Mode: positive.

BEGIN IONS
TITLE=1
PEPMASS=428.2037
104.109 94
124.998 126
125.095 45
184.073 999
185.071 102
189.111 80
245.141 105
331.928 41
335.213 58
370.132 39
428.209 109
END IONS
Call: Tentatively the lipid LPC 9:1;O2 (C17H34NO9P, [M+H]+). A better scan would help confirm this. Estimated probability 0.66. RT 173 s.
Fragment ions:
184.073 C5H15NO4P+
245.141 C15H19NO2+•

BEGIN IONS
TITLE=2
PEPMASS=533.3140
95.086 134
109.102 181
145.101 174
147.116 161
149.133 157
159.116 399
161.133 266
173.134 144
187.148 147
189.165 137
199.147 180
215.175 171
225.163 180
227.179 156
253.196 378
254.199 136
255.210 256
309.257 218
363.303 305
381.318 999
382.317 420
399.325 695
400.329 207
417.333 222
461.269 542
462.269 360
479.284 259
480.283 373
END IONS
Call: CC(CCCC(C)(O)COS(=O)(=O)O)C1CCC2C3C(O)CC4CC(O)CCC4(C)C3CC(O)C12C or a close isomer (C27H48O8S, [M+H]+). RT 263 s.

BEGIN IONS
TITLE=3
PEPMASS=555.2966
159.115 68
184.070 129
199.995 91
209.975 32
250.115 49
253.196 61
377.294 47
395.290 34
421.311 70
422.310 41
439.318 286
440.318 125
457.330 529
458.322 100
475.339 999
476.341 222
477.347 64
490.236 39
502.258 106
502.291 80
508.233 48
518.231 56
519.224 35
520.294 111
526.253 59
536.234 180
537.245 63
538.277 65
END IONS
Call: Tentatively CC(CCCC(C)(O)COS(=O)(=O)O)C1CCC2C3C(O)CC4CC(O)CCC4(C)C3CC(O)C12C or a related isomer (C27H48O8S, [M+Na]+). RT 264 s.

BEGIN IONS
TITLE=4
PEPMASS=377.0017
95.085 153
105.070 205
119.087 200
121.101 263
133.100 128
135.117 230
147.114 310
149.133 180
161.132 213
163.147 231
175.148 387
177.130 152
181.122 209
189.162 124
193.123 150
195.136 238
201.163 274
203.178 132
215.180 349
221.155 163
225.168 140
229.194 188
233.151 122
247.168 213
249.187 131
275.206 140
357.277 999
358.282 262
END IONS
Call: By mass alone: 161.132 C12H17+, 135.117 C10H15+, 121.101 C9H13+. No confident formula. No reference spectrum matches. RT 329 s.

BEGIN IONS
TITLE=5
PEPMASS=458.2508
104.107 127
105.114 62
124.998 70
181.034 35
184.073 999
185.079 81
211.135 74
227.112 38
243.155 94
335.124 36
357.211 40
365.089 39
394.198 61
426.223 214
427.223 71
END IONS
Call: Ion formula probably C19H41NO9P+. Estimated probability 0.51. RT 207 s.
Fragment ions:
104.107 C5H14NO+
184.073 C5H15NO4P+
394.198 C17H33NO7P+ (loss of C2H8O2)
426.223 C18H37NO8P+ (loss of CH4O)

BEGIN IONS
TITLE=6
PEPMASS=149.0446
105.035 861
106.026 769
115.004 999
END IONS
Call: Ion formula probably C5H9O5+. RT 185 s.

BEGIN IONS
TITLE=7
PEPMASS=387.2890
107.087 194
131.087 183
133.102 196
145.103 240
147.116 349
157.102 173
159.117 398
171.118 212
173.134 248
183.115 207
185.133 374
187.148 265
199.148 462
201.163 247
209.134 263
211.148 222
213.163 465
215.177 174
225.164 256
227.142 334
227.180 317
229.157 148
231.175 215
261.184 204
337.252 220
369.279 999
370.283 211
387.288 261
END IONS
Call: Likely Cholic Acid, Methyl Ester, COC(=O)CCC(C)C1CCC2C3C(O)CC4CC(O)CCC4(C)C3CC(O)C12C (C25H42O5, [M+H-2H2O]+). Likely class: Steroids and steroid derivatives. Estimated probability 0.89. RT 333 s.
Possible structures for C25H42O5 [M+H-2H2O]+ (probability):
Cholic Acid, Methyl Ester, COC(=O)CCC(C)C1CCC2C3C(O)CC4CC(O)CCC4(C)C3CC(O)C12C (0.89)
none of these (0.11)
Fragment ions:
133.102 C10H13+
147.116 C11H15+
157.102 C12H13+
159.117 C12H15+
185.133 C14H17+
187.148 C14H19+
199.148 C15H19+ (loss of C10H20O3)
201.163 C15H21+ (loss of C10H18O3)
211.148 C16H19+ (loss of C9H20O3)
213.163 C16H21+ (loss of C9H18O3)
225.164 C17H21+ (loss of C8H18O3)
227.142 C16H19O+ (loss of C9H20O2)
227.180 C17H23+ (loss of C8H16O3)
229.157 C16H21O+ (loss of C9H18O2)
261.184 C17H25O2+ (loss of C8H14O)
337.252 C24H33O+ (loss of CH6O2)
369.279 C25H37O2+ (loss of H2O)
387.288 C25H39O3+ (precursor)

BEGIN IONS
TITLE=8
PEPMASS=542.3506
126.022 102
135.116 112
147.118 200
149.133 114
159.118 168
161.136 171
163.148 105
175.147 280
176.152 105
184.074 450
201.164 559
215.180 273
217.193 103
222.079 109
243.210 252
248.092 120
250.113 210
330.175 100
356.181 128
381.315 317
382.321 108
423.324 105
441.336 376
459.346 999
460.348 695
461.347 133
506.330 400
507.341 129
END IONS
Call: Losses from the precursor: 2 H2O to 506.330. By mass alone: 163.148 C12H19+, 149.133 C11H17+, 135.116 C10H15+. No confident formula. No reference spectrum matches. RT 314 s.

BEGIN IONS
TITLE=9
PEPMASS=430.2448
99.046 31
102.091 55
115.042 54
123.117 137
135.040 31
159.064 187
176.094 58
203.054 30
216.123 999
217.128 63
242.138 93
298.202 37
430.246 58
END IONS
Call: Likely COC(=O)CCC(=O)OCCN1C(C)(C)CC(OC(=O)CCC(=O)OC)CC1(C)C (C21H35NO8, [M+H]+). Likely class: Carboxylic acids and derivatives. Estimated probability 0.77. RT 196 s.
Possible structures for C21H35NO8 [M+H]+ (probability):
COC(=O)CCC(=O)OCCN1C(C)(C)CC(OC(=O)CCC(=O)OC)CC1(C)C (0.77)
none of these (0.23)
Fragment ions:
102.091 C5H12NO+
123.117 C9H15+
216.123 C10H18NO4+
242.138 C12H20NO4+ (loss of C9H16O4)
430.246 C21H36NO8+ (precursor)

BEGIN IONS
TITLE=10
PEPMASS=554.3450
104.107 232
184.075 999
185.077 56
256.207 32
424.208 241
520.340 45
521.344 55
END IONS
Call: Tentatively the lipid PC 18:0;O (C26H52NO9P, [M+H]+). Estimated probability 0.85. RT 311 s.
Fragment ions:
104.107 C5H14NO+
184.075 C12H10NO+
424.208 C18H35NO8P+ (loss of C8H18O)

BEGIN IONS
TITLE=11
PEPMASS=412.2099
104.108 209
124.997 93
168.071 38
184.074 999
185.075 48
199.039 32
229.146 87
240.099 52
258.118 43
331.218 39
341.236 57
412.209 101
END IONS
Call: Tentatively the lipid LPC 9:1;O (C17H34NO8P, [M+H]+). Estimated probability 0.50. RT 175 s.
Fragment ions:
104.108 C5H14NO+
184.074 C5H15NO4P+
240.099 C8H19NO5P+ (loss of C9H16O3)
412.209 C17H35NO8P+ (precursor)

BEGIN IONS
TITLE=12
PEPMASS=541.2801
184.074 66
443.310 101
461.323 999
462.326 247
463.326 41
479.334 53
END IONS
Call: [M+Na]+ of C26H46O8S; probably CC(CCC(CCO)OS(=O)(=O)O)C1CCC2C3C(O)CC4CC(O)CCC4(C)C3CC(O)C12C or a near isomer. Likely class: Steroids and steroid derivatives. Estimated probability 0.75. RT 273 s.
Fragment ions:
461.323 C26H46NaO5+ (loss of SO3)

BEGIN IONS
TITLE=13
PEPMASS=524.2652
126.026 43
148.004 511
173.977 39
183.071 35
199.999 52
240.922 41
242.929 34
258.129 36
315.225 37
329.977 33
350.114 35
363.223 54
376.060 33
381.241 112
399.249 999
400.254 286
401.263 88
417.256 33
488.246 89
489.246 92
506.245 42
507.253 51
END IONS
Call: [M+Na]+ of C25H43NO7S; probably CC(CC(=O)NCCS(=O)(=O)O)C1CCC2C3C(O)CC4CC(O)CCC4(C)C3CC(O)C12C or a near isomer. Likely class: Steroids and steroid derivatives. Estimated probability 0.72. RT 236 s.
Fragment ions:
148.004 C2H7NNaO3S+
399.249 C23H36NaO4+ (loss of C2H7NO3S)

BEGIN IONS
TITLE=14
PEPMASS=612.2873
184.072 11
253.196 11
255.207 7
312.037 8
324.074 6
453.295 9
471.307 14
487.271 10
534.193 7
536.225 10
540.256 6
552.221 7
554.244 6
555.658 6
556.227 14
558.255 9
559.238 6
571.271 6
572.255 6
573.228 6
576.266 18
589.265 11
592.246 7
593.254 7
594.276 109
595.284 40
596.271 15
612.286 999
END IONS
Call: Losses from the precursor: H2O to 594.276, 2 H2O to 576.266. No confident formula. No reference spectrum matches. RT 259 s.

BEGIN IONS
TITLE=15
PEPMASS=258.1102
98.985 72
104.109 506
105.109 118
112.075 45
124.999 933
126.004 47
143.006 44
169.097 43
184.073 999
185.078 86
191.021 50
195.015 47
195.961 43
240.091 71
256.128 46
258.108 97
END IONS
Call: Ion formula probably C8H21NO6P+. A better scan would help confirm this. Estimated probability 0.87. RT 15 s.
Fragment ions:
98.985 H4O4P+ (loss of C8H17NO2)
112.075 C6H10NO+ (loss of C2H11O5P)
124.999 C2H6O4P+ (loss of C6H15NO2)
184.073 C5H15NO4P+ (loss of C3H6O2)
258.108 C8H21NO6P+ (precursor)

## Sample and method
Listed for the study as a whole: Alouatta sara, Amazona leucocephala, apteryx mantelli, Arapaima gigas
Mass spectrometer: maXis
Method: positive ESI, C18, maXis qTOF
Title: BileAcid - AnimalExtracts 88 positive
